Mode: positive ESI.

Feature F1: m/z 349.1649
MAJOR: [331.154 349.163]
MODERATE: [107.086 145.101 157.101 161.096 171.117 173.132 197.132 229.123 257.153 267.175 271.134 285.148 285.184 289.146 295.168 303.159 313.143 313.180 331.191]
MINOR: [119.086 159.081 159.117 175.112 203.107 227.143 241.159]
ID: C19H25O6+; most likely C19H24O6 as [M+H]+. No structure assigned. (p = 0.85). Retention time: 390 s.
Peak formulas, by exact mass: m/z 349.163 C19H25O6+ (precursor) | m/z 331.154 C19H23O5+ | m/z 313.143 C19H21O4+ | m/z 303.159 C18H23O4+ | m/z 285.148 C18H21O3+ | m/z 271.134 C17H19O3+ | m/z 257.153 C17H21O2+ | m/z 241.159 C17H21O+ | m/z 229.123 C15H17O2+ | m/z 227.143 C16H19O+ | m/z 203.107 C13H15O2+ | m/z 197.132 C15H17+ | m/z 175.112 C12H15O+ | m/z 173.132 C13H17+ | m/z 171.117 C13H15+ | m/z 161.096 C11H13O+ | m/z 159.117 C12H15+ | m/z 159.081 C11H11O+ | m/z 157.101 C12H13+ | m/z 145.101 C11H13+ | m/z 119.086 C9H11+ | m/z 107.086 C8H11+

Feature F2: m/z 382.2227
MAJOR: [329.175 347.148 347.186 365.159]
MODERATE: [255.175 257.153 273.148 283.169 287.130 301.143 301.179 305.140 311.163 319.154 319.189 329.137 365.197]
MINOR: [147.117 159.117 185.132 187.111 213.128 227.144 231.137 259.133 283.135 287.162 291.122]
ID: C20H32NO6+; most likely C20H28O6 as [M+NH4]+. No structure assigned. (p = 0.89). Retention time: 394 s.
Peak formulas, by exact mass: m/z 365.197 C20H29O6+ | m/z 347.186 C20H27O5+ | m/z 329.175 C20H25O4+ | m/z 319.189 C19H27O4+ | m/z 319.154 C18H23O5+ | m/z 311.163 C20H23O3+ | m/z 301.179 C19H25O3+ | m/z 301.143 C18H21O4+ | m/z 283.169 C19H23O2+ | m/z 273.148 C17H21O3+ | m/z 257.153 C17H21O2+ | m/z 255.175 C18H23O+ | m/z 231.137 C15H19O2+ | m/z 187.111 C13H15O+ | m/z 185.132 C14H17+ | m/z 159.117 C12H15+ | m/z 147.117 C11H15+

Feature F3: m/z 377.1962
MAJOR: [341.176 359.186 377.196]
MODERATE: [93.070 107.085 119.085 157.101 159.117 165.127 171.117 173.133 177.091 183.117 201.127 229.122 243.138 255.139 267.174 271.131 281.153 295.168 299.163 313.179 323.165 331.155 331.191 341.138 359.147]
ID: C21H29O6+; most likely C21H28O6 as [M+H]+. No structure assigned. (p = 0.83). Retention time: 396 s.
Ranked candidates for C21H28O6 [M+H]+: picrasin B, COC1=C(C)C2CC(=O)OC3CC4C(C)CC(O)C(=O)C4(C)C(C1=O)C32C (0.06) | CC1OC(=O)C2=C1C1CC3OC34C(O)C(C(C)C)C(O)C3OC34C1(C)CC2 (0.04) | other (0.90)
Peak formulas, by exact mass: m/z 377.196 C21H29O6+ (precursor) | m/z 359.186 C21H27O5+ | m/z 341.176 C21H25O4+ | m/z 331.191 C20H27O4+ | m/z 331.155 C19H23O5+ | m/z 323.165 C21H23O3+ | m/z 313.179 C20H25O3+ | m/z 299.163 C19H23O3+ | m/z 281.153 C19H21O2+ | m/z 267.174 C19H23O+ | m/z 243.138 C16H19O2+ | m/z 229.122 C15H17O2+ | m/z 201.127 C14H17O+ | m/z 183.117 C14H15+ | m/z 177.091 C11H13O2+ | m/z 173.133 C13H17+ | m/z 171.117 C13H15+ | m/z 165.127 C11H17O+ | m/z 159.117 C12H15+ | m/z 157.101 C12H13+ | m/z 119.085 C9H11+ | m/z 107.085 C8H11+ | m/z 93.070 C7H9+

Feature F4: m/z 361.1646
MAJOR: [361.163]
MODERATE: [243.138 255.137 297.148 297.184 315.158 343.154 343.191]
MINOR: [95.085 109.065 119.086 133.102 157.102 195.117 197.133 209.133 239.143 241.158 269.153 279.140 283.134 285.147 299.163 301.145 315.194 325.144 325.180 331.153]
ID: C20H25O6+; most likely C20H24O6 as [M+H]+. No structure assigned. (p = 0.73). Retention time: 399 s.
Peak formulas, by exact mass: m/z 361.163 C20H25O6+ (precursor) | m/z 343.154 C20H23O5+ | m/z 331.153 C19H23O5+ | m/z 325.144 C20H21O4+ | m/z 301.145 C18H21O4+ | m/z 299.163 C19H23O3+ | m/z 297.148 C19H21O3+ | m/z 283.134 C18H19O3+ | m/z 269.153 C18H21O2+ | m/z 255.137 C17H19O2+ | m/z 243.138 C16H19O2+ | m/z 241.158 C17H21O+ | m/z 239.143 C17H19O+ | m/z 209.133 C16H17+ | m/z 197.133 C15H17+ | m/z 195.117 C15H15+ | m/z 157.102 C12H13+ | m/z 133.102 C10H13+ | m/z 119.086 C9H11+ | m/z 109.065 C7H9O+ | m/z 95.085 C7H11+

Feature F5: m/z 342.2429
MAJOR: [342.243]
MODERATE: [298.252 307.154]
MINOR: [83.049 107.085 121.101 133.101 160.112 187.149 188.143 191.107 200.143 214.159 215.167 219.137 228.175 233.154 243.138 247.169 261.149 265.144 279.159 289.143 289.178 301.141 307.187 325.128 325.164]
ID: C22H32NO2+; most likely C22H31NO2 as [M+H]+. No structure assigned. Retention time: 400 s.

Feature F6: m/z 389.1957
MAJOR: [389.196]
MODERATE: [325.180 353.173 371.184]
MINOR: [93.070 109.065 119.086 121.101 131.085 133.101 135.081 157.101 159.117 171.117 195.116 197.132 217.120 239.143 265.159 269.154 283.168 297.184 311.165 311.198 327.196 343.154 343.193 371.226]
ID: C22H29O6+; most likely C22H28O6 as [M+H]+. No structure assigned. (p = 0.71). Retention time: 405 s.
Ranked candidates for C22H28O6 [M+H]+: CC12CCC(=O)C=C1CCC1C2C(=O)CC2(C)C1CCC21OC(=O)C(O)C1O (0.06) | COC1=CC(C)C2CC3OC(=O)C=C4C(C)C5OCOC5C(C43C)C2(C)C1=O (0.04) | other (0.90)
Peak formulas, by exact mass: m/z 389.196 C22H29O6+ (precursor) | m/z 353.173 C22H25O4+ | m/z 343.154 C20H23O5+ | m/z 327.196 C21H27O3+ | m/z 325.180 C21H25O3+ | m/z 311.165 C20H23O3+ | m/z 297.184 C20H25O2+ | m/z 269.154 C18H21O2+ | m/z 265.159 C19H21O+ | m/z 239.143 C17H19O+ | m/z 197.132 C15H17+ | m/z 195.116 C15H15+ | m/z 171.117 C13H15+ | m/z 159.117 C12H15+ | m/z 157.101 C12H13+ | m/z 135.081 C9H11O+ | m/z 133.101 C10H13+ | m/z 131.085 C10H11+ | m/z 121.101 C9H13+ | m/z 119.086 C9H11+ | m/z 109.065 C7H9O+ | m/z 93.070 C7H9+

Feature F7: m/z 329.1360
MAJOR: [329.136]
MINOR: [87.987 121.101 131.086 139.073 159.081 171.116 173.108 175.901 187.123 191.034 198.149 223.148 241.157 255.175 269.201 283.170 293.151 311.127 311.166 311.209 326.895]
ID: Ion formula probably C17H22NaO5+. This scan alone may not settle the call. Retention time: 414 s.

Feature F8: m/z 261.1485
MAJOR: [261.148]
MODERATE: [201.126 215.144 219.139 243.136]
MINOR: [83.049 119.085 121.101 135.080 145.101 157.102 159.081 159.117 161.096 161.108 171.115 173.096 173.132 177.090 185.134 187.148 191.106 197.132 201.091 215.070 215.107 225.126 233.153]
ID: Composition C16H21O3+; not identified further. (p = 1.00). Retention time: 414 s.
Peak formulas, by exact mass: m/z 261.148 C16H21O3+ (precursor) | m/z 233.153 C15H21O2+ | m/z 219.139 C14H19O2+ | m/z 215.144 C15H19O+ | m/z 215.107 C14H15O2+ | m/z 201.126 C14H17O+ | m/z 201.091 C13H13O2+ | m/z 197.132 C15H17+ | m/z 191.106 C12H15O2+ | m/z 187.148 C14H19+ | m/z 177.090 C11H13O2+ | m/z 173.132 C13H17+ | m/z 173.096 C12H13O+ | m/z 161.096 C11H13O+ | m/z 159.117 C12H15+ | m/z 159.081 C11H11O+ | m/z 157.102 C12H13+ | m/z 145.101 C11H13+ | m/z 135.080 C9H11O+ | m/z 121.101 C9H13+ | m/z 119.085 C9H11+ | m/z 83.049 C5H7O+

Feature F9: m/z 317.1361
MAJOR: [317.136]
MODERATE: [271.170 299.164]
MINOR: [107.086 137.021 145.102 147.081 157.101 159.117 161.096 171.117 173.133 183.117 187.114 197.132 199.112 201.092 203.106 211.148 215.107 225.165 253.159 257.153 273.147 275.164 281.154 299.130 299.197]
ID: Ion formula probably C16H22NaO5+. Retention time: 416 s.

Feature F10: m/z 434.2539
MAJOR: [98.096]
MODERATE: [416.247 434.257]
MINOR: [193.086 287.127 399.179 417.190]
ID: C24H36NO6+; most likely C24H35NO6 as [M+H]+. No structure assigned. (p = 0.90). Retention time: 419 s.
Ranked candidates for C24H35NO6 [M+H]+: CC1=CC2OC(=O)C(CN3CCCCC3)C2C(OC(=O)C(C)C)CC(C)(O)C=CC1=O (0.11) | other (0.89)
Peak formulas, by exact mass: m/z 434.257 C24H36NO6+ (precursor) | m/z 287.127 C17H19O4+ | m/z 98.096 C6H12N+

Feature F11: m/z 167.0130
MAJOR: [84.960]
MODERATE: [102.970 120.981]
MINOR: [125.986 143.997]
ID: Reads as inorganic or metal-containing ion. (p = 0.80). Retention time: 421 s.

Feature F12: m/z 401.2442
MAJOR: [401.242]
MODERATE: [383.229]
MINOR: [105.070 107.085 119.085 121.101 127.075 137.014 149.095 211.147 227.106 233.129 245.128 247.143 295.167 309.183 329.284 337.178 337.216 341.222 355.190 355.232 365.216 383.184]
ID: Losses from the precursor: C2H4O2 to 341.222. By mass alone: 121.101 C9H13+, 119.085 C9H11+, 107.085 C8H11+, 105.070 C8H9+. No formula scored well. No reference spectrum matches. Retention time: 422 s.

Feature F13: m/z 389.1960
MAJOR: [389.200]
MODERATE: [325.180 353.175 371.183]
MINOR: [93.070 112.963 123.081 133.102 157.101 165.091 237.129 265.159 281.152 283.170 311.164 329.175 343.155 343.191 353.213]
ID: Losses from the precursor: 2 H2O to 353.175, CH2O2 to 343.191, C2H4O2 to 329.175, CH2O2 + H2O to 325.180. By mass alone: 157.101 C12H13+, 123.081 C8H11O+, 93.070 C7H9+. No formula scored well. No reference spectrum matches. Retention time: 427 s.

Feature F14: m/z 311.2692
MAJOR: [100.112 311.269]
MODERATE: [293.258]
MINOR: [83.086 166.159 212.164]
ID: Tentatively 1,8-diazacycloicosane-9,20-dione, O=C1CCCCCCCCCCC(=O)NCCCCCCN1 (C18H34N2O2, [M+H]+). (p = 0.52). Retention time: 427 s.
Ranked candidates for C18H34N2O2 [M+H]+: 1,8-diazacycloicosane-9,20-dione, O=C1CCCCCCCCCCC(=O)NCCCCCCN1 (0.52) | other (0.48)
Peak formulas, by exact mass: m/z 311.269 C18H35N2O2+ (precursor) | m/z 293.258 C18H33N2O+ | m/z 212.164 C12H22NO2+ | m/z 166.159 C11H20N+ | m/z 100.112 C6H14N+ | m/z 83.086 C6H11+

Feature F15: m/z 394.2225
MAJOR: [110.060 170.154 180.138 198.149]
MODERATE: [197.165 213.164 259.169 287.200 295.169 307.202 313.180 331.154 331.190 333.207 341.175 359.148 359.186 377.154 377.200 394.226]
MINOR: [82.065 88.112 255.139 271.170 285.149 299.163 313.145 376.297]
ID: Ion formula probably C21H32NO6+. (p = 0.84). Retention time: 435 s.
Peak formulas, by exact mass: m/z 394.226 C21H32NO6+ (precursor) | m/z 359.186 C21H27O5+ | m/z 341.175 C21H25O4+ | m/z 333.207 C20H29O4+ | m/z 331.190 C20H27O4+ | m/z 331.154 C19H23O5+ | m/z 313.180 C20H25O3+ | m/z 299.163 C19H23O3+ | m/z 295.169 C20H23O2+ | m/z 287.200 C19H27O2+ | m/z 285.149 C18H21O3+ | m/z 271.170 C18H23O2+ | m/z 259.169 C17H23O2+ | m/z 213.164 C16H21+ | m/z 198.149 C11H20NO2+ | m/z 180.138 C11H18NO+ | m/z 170.154 C10H20NO+

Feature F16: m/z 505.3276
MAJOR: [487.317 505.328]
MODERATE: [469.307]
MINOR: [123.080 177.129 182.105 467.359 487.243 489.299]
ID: Composition C28H45N2O6+; not identified further. This scan alone may not settle the call. (p = 0.90). Retention time: 438 s.
Peak formulas, by exact mass: m/z 505.328 C28H45N2O6+ (precursor) | m/z 487.317 C28H43N2O5+ | m/z 469.307 C28H41N2O4+ | m/z 123.080 C8H11O+

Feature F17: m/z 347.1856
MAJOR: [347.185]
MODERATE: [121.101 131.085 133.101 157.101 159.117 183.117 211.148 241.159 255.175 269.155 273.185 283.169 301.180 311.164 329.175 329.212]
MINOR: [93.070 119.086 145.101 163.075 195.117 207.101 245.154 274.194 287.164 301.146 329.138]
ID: Composition C20H27O5+; not identified further. This scan alone may not settle the call. (p = 0.98). Retention time: 442 s.
Peak formulas, by exact mass: m/z 347.185 C20H27O5+ (precursor) | m/z 329.175 C20H25O4+ | m/z 311.164 C20H23O3+ | m/z 301.180 C19H25O3+ | m/z 287.164 C18H23O3+ | m/z 283.169 C19H23O2+ | m/z 273.185 C18H25O2+ | m/z 255.175 C18H23O+ | m/z 245.154 C16H21O2+ | m/z 241.159 C17H21O+ | m/z 211.148 C16H19+ | m/z 207.101 C12H15O3+ | m/z 195.117 C15H15+ | m/z 183.117 C14H15+ | m/z 163.075 C10H11O2+ | m/z 159.117 C12H15+ | m/z 157.101 C12H13+ | m/z 145.101 C11H13+ | m/z 133.101 C10H13+ | m/z 131.085 C10H11+ | m/z 121.101 C9H13+ | m/z 119.086 C9H11+ | m/z 93.070 C7H9+

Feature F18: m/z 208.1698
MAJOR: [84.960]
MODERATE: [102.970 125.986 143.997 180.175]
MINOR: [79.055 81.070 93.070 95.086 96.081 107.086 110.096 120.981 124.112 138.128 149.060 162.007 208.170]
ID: Composition C13H22NO+; not identified further. Another ion of the same compound would help confirm this. Much of the strong signal is not assigned to this ion. Retention time: 443 s.

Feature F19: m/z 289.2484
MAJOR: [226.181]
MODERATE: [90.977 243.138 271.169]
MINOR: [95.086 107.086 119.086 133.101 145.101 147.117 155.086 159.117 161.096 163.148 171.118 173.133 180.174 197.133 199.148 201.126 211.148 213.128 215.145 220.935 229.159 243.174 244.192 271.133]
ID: Ion formula probably C15H33N2O3+. Another ion of the same compound would help confirm this. (p = 0.83). Retention time: 444 s.
Peak formulas, by exact mass: m/z 226.181 C13H24NO2+ | m/z 107.086 C8H11+

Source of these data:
Source given for the study: environmental samples
Instrument: Q Exactive
Sample: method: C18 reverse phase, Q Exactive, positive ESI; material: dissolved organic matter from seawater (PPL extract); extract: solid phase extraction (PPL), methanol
Data set: Lab ETNP 2017 and 2018
MassIVE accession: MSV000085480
